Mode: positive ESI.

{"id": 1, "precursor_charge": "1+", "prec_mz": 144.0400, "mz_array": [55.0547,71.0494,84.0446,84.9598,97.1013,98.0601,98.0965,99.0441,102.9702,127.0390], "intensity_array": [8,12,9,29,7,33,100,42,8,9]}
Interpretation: Small ions: 127.0390 C6H7O3+, 99.0441 C5H7O2+, 71.0494 C4H7O+. No formula scored well. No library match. Observed at 2.4 min.

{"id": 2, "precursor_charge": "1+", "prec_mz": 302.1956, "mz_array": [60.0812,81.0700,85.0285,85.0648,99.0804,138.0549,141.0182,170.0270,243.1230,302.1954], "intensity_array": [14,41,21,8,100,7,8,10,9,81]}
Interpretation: Ion C15H28NO5+, likely [M+H]+ of C15H27NO5; structure open. Likely class: Fatty Acyls. Observed at 2.4 min.

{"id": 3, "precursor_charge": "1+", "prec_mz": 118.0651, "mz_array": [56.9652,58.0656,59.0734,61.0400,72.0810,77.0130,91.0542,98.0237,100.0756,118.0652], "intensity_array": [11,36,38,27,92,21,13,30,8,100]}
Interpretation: Losses from the precursor: HCN to 91.0542. Tentative composition C8H8N+. Observed at 2.4 min.

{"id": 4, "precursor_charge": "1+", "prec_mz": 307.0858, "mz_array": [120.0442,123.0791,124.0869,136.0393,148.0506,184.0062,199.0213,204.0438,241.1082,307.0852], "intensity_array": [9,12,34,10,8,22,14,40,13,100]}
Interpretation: Likely Cc1cc(C)nc(NS(=O)(=O)c2ccc(NC=O)cc2)n1 (C13H14N4O3S, [M+H]+). Likely class: Benzene and substituted derivatives. Observed at 2.4 min.
Possible structures for C13H14N4O3S [M+H]+ (probability): Cc1cc(C)nc(NS(=O)(=O)c2ccc(NC=O)cc2)n1: 0.71; other: 0.29

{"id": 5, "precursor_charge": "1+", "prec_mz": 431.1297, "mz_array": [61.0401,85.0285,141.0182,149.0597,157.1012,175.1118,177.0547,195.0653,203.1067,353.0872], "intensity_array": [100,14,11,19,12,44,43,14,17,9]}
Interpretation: Small ions: 157.1012 C12H13+, 85.0285 C4H5O2+. Candidate ion formulas, none certain: C17H23N2O11+ (score 0.65, explains 95%). Top candidate: [M+H]+ of C17H22N2O11. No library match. Observed at 2.4 min.

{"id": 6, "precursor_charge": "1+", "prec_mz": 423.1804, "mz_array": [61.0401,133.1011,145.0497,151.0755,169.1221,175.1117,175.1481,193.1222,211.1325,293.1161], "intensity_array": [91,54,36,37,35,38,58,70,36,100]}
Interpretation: [M+H]+ of C17H30N2O8S; best candidate, uncertain: CC(C)(CO)C(O)C(=O)NCCC(=O)NCCSC(=O)CC(O)CCC(=O)O. This scan alone may not settle the call. Observed at 2.4 min.
Possible structures for C17H30N2O8S [M+H]+ (probability): CC(C)(CO)C(O)C(=O)NCCC(=O)NCCSC(=O)CC(O)CCC(=O)O: 0.56; other: 0.44

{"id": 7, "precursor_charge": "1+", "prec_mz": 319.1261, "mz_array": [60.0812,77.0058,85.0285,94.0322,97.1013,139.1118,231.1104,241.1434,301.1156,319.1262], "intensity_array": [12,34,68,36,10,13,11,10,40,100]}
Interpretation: Losses from the precursor: H2O to 301.1156. Ion C14H20N2NaO5+, likely [M+Na]+ of C14H20N2O5; structure open. This scan alone may not settle the call. Observed at 2.4 min.
Possible structures for C14H20N2O5 [M+Na]+ (probability): CC(=O)NC(CCCCn1c(C=O)ccc1CO)C(=O)O (in silico): 0.16; CC=CC1CC(C(=O)O)N2C(=O)CC(O)C(NC(C)=O)C12: 0.05; other: 0.79

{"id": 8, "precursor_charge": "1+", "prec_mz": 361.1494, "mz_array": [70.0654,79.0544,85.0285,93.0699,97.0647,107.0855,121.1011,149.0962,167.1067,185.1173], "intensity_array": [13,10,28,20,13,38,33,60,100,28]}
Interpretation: Losses from the precursor: C6H8O6 to 185.1173. Small ions: 149.0962 C10H13O+, 121.1011 C9H13+, 107.0855 C8H11+, 97.0647 C6H9O+, 93.0699 C7H9+, 85.0285 C4H5O2+, 79.0544 C6H7+, 70.0654 C4H8N+. No formula scored well. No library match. Observed at 2.4 min.

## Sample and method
Source: Homo sapiens
Mass spectrometer: Q Exactive
Preparation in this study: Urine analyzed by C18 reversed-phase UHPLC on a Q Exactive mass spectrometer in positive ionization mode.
Material: urine
Clinical group: healthy
Method: C18 RP-UHPLC positive mode, Q Exactive
Study: SEED Grants - - Urine
Repository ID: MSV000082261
